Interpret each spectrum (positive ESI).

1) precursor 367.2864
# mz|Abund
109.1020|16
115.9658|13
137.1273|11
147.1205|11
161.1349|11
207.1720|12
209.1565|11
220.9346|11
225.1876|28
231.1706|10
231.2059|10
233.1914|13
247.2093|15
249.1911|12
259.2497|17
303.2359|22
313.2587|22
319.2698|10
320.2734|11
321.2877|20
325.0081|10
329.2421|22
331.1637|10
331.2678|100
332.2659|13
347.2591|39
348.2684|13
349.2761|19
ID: Tentative composition C22H39O4+. Eluted at 4.8 min.

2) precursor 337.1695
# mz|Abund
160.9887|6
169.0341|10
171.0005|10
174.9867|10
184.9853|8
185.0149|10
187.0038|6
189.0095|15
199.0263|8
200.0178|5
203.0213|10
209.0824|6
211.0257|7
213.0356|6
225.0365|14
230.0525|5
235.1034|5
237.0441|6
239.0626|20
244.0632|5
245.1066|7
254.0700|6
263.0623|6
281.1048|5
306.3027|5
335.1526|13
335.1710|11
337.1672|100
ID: Neutral losses: C4H8 to 281.1048. Eluted at 5.2 min.

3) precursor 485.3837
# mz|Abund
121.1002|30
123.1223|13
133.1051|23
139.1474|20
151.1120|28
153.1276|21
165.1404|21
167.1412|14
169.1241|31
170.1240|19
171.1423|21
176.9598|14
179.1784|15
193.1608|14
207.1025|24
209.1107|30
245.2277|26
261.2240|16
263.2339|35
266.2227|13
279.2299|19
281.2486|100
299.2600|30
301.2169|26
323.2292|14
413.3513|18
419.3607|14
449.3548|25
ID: Small ions: 169.1241 C10H17O2+, 165.1404 C10H17N2+, 139.1474 C10H19+. Eluted at 5.3 min.

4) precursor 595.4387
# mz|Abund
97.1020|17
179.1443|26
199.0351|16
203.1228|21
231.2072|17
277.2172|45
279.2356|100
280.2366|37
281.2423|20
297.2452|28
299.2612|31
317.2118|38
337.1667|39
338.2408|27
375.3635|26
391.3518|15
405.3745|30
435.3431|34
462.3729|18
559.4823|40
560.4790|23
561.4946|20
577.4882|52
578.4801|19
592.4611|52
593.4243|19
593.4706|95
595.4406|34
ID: Small ions: 97.1020 C7H13+. Eluted at 5.8 min.

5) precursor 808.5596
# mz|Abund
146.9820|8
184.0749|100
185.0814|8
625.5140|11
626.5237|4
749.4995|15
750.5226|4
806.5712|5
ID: Tentative composition C45H79NO9P+. Eluted at 6.2 min.
Peak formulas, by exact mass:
  185.0814 C9H13O4+

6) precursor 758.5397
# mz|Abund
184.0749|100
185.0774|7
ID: Tentative composition C41H77NO9P+. Eluted at 6.3 min.

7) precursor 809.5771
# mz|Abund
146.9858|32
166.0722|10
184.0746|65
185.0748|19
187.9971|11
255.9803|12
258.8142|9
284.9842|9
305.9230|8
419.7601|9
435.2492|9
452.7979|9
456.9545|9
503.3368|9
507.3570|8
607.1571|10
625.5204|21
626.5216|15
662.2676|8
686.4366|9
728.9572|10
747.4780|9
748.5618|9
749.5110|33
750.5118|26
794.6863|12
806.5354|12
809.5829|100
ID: Tentative composition C43H83N2NaO8P+. Another ion of the same compound would help confirm this. Estimated probability 0.75. Eluted at 6.7 min.
Peak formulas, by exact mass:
  809.5829 C43H83N2NaO8P+ (precursor)
  750.5118 C40H74NNaO8P+ loss of C3H9N
  749.5110 C41H75NaO8P+ loss of C2H8N2
  166.0722 C5H12NO5+
  146.9858 C4H4O4P+

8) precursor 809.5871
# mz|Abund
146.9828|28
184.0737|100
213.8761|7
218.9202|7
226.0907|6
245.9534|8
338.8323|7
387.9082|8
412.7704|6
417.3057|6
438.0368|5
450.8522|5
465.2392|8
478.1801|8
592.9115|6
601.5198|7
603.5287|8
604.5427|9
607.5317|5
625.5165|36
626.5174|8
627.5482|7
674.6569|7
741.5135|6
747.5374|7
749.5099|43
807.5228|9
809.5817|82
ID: Tentative composition C45H82N2O8P+. Eluted at 6.9 min.
Peak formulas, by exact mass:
  809.5817 C45H82N2O8P+ (precursor)
  749.5099 C43H74O8P+ loss of C2H8N2
  741.5135 C40H74N2O8P+ loss of C5H8
  146.9828 C4H4O4P+

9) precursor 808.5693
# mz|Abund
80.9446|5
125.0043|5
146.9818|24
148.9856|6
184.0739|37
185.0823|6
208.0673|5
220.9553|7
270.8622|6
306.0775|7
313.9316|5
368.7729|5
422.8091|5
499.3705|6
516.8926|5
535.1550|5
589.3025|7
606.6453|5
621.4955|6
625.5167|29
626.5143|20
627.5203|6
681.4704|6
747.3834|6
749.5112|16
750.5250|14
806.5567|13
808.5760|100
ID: Tentative composition C42H83NO11P+. Eluted at 6.9 min.

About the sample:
Sample origin: Homo sapiens
Acquired on: maXis
Preparation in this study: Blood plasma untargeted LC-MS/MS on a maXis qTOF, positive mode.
This injection: method: LC-MS/MS positive mode maXis; treatment: probe drugs (omeprazole, dextromethorphan, caffeine, midazolam); material: blood plasma; clinical group: after antibiotics; time: 240 min after dosing
Data set: INN - Drug Metabolism Blood
MassIVE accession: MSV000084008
